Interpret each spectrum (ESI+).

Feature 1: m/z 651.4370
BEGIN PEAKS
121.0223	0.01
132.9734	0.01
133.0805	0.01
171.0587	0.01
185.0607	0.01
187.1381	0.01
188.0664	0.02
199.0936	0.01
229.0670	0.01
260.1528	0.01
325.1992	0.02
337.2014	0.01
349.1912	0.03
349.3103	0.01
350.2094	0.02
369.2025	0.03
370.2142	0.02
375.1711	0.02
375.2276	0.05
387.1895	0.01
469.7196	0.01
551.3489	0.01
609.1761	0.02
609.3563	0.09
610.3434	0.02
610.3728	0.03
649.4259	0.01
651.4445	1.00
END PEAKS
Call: Ion formula probably C42H60NaO4+. This ion alone may not settle the call. RT 7.3 min.

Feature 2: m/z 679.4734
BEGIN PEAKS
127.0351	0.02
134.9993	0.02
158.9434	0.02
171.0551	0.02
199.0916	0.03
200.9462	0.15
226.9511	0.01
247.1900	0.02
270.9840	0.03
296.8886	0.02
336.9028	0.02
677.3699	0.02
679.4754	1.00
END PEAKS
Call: Probably SM 33:6;O2, C38H67N2O6P, as [M+H]+. A better scan would help confirm this. RT 7.8 min.

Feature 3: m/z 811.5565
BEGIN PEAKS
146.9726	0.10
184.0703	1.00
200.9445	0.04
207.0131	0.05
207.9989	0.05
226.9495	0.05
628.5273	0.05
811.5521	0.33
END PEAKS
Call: Assigned ions: 207.9989 C5H7NO6P+, 200.9445 C2H2O9P+. Ion C44H80N2O9P+, likely [M+NH4]+ of C44H76NO9P; structure open. RT 7.9 min.

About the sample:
Source given for the study: animalia
MS platform: maXis
Preparation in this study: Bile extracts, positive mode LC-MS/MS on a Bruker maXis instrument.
Material: bile
Method: positive mode LC-MS/MS, maXis
Study: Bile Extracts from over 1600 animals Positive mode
Tags: Bile Acids, Animals, Bile Salts
MassIVE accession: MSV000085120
